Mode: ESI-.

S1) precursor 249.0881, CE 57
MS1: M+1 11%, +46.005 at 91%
Small peaks: m/z 112.0272 174.9095 138.0737 90.0269 187.7987 80.9157
Mid-size peaks: m/z 99.0194 [C3H3N2O2-] 111.0193 [C4H3N2O2-] 110.0113 83.0241 [C3H3N2O-] 85.0398 [C3H5N2O-] 159.0555 [C9H7N2O- (loss of C3H6O3)] 84.0078 [C3H2NO2-] 143.0455 [C5H7N2O3-]
Big peaks: m/z 219.0772 [C11H11N2O3- (loss of CH2O)] 113.0348 [C4H5N2O2-] 78.9179 119.0494 [C8H7O-]
ID: [M-H]- of C12H14N2O4; probably Cyclo-(D-seryl-tyrosyl), O=C1NC(Cc2ccc(O)cc2)C(=O)NC1CO or a near isomer. Likely class: Carboxylic acids and derivatives. (p = 0.75). It comes off at 1.4 min.
Possible structures for C12H14N2O4 [M-H]- (probability): Cyclo-(D-seryl-tyrosyl), O=C1NC(Cc2ccc(O)cc2)C(=O)NC1CO: 75%; other: 25%

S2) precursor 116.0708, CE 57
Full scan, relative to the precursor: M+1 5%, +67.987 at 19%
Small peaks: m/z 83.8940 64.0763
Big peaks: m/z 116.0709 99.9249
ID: Ion formula probably C5H10NO2-. May be an in-source fragment. It comes off at 1.4 min.

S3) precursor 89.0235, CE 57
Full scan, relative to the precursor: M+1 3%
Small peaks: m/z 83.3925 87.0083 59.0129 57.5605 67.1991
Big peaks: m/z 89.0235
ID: Composition C3H5O3-; not identified further. This scan alone may not settle the call. It comes off at 1.4 min.

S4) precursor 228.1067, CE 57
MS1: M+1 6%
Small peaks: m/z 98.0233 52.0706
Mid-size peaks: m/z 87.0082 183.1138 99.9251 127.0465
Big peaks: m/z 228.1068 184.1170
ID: Composition C10H15N2O4-; not identified further. The selected precursor is its M+1 isotope peak. It comes off at 1.4 min.

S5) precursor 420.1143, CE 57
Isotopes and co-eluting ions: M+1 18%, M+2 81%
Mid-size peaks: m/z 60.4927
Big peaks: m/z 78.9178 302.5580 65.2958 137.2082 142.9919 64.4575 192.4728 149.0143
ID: Ion formula probably C17H23BrN7O-. This scan alone may not settle the call. Some main peaks are unassigned, so the spectrum may be mixed. It comes off at 1.4 min.

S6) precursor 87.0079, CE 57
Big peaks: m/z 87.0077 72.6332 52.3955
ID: Composition C3H3O3-; not identified further. May be an in-source fragment. It comes off at 1.4 min.

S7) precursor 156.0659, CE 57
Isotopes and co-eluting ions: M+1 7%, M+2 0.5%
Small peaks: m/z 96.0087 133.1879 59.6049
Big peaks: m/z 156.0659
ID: Composition C7H10NO3-; not identified further. This scan alone may not settle the call. It comes off at 1.4 min.

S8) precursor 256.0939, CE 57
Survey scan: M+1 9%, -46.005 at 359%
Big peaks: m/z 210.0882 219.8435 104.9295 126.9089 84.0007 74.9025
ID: Composition C10H14N3O5-; not identified further. This ion alone may not settle the call. Some main peaks are unassigned, so the spectrum may be mixed. It comes off at 1.4 min.

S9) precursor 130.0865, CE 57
Small peaks: m/z 52.2504 101.7462 99.7271
Big peaks: m/z 88.0395 [C3H6NO2- (loss of C3H6)] 130.0866 [C6H12NO2- (precursor)]
ID: Composition C6H12NO2-; not identified further. This scan alone may not settle the call. (p = 0.93) The spectrum may be mixed. It comes off at 1.4 min.

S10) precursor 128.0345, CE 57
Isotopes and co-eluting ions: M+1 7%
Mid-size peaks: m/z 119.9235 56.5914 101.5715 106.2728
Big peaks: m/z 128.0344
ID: Composition C5H6NO3-; not identified further. This scan alone may not settle the call. It comes off at 1.4 min.

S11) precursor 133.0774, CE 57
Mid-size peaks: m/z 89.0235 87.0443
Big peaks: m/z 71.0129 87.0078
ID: No formula scored well. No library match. The spectrum may be mixed. It comes off at 1.4 min.

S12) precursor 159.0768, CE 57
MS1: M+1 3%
Mid-size peaks: m/z 115.0195
Big peaks: m/z 116.0708 [C5H10NO2- (loss of HNCO)]
ID: [M-H]- of C6H12N2O3; best candidate, uncertain: N-carbamoyl-valine, CC(C)C(NC(N)=O)C(=O)O. (p = 0.61). It comes off at 1.4 min.
Possible structures for C6H12N2O3 [M-H]- (probability): N-carbamoyl-valine, CC(C)C(NC(N)=O)C(=O)O: 61%; other: 39%

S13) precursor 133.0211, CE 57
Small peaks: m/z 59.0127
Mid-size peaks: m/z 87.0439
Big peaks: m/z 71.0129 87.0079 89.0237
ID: No formula scored well. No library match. The spectrum may be mixed. It comes off at 1.4 min.

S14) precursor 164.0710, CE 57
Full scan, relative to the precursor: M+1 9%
Mid-size peaks: m/z 80.7187 142.4215 67.7820 55.6124
Big peaks: m/z 147.0447 [C9H7O2- (loss of NH3)] 164.0711 [C9H10NO2- (precursor)] 72.0079 [C2H2NO2- (loss of C7H8)]
ID: C9H11NO2, seen as [M-H]-; assigned to Phenylalanine, NC(Cc1ccccc1)C(=O)O. (p = 0.97). It comes off at 1.4 min.
Possible structures for C9H11NO2 [M-H]- (probability): Phenylalanine, NC(Cc1ccccc1)C(=O)O: 97%; other: 3%

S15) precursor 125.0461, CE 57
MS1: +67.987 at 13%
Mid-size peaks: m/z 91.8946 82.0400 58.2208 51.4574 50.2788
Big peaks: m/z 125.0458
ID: Composition C4H5N4O-; not identified further. This scan alone may not settle the call. It comes off at 1.5 min.

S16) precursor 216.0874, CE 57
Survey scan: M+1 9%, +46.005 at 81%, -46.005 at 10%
Mid-size peaks: m/z 88.0395 [C3H6NO2-] 170.0449 [C7H8NO4- (loss of C2H6O)] 115.9200 112.0395 [C5H6NO2-] 171.9829 172.0960 [C8H14NO3- (loss of CO2)] 198.0399 82.0286 [C4H4NO-]
Big peaks: m/z 216.0874 [C9H14NO5- (precursor)] 99.9250 130.0500 [C5H8NO3- (loss of C4H6O2)]
ID: Ion formula probably C9H14NO5-. (p = 0.82). It comes off at 1.5 min.

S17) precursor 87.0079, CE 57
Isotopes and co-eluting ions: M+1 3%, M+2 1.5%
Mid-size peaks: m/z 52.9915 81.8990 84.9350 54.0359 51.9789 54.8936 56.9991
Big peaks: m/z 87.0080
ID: Composition C3H3O3-; not identified further. May be an in-source fragment. It comes off at 1.5 min.

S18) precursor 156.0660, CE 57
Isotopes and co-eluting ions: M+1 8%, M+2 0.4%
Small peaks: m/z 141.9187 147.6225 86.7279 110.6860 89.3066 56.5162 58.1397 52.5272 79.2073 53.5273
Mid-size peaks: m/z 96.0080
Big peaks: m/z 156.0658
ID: Composition C7H10NO3-; not identified further. This scan alone may not settle the call. It comes off at 1.5 min.

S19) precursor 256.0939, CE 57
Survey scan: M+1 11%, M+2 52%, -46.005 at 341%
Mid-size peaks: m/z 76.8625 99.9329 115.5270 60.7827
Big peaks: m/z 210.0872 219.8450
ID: Ion formula probably C10H14N3O5-. Some main peaks are unassigned, so the spectrum may be mixed. It comes off at 1.5 min.

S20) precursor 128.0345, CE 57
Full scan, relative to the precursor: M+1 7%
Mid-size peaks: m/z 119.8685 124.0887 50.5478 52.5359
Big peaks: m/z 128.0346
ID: Composition C5H6NO3-; not identified further. This scan alone may not settle the call. It comes off at 1.5 min.

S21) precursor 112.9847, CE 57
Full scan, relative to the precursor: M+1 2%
Small peaks: m/z 112.9848 [C2F3O2- (precursor)]
Big peaks: m/z 68.9948 [CF3- (loss of CO2)]
ID: Likely Trifluoroacetic acid, O=C(O)C(F)(F)F (C2HF3O2, [M-H]-). This scan alone may not settle the call. (p = 0.77). It comes off at 1.5 min.
Possible structures for C2HF3O2 [M-H]- (probability): Trifluoroacetic acid, O=C(O)C(F)(F)F: 77%; other: 23%

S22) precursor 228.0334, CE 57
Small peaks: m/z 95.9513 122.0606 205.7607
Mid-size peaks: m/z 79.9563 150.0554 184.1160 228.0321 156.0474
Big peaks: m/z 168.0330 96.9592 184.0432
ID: Ion C9H10NO4S-, likely [M-H]- of C9H11NO4S; structure open. The spectrum may be mixed. It comes off at 1.5 min.

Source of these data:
Instrument: Thermo Q Exactive HF hybrid Orbitrap
Preparation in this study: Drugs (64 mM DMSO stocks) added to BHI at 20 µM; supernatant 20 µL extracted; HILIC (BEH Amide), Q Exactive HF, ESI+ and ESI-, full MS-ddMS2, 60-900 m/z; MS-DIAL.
Sample: medium: Brain Heart Infusion; run type: medium control; material: bacterial growth medium; treatment: Disopyramidephosphate; dose: 20 µM
Study: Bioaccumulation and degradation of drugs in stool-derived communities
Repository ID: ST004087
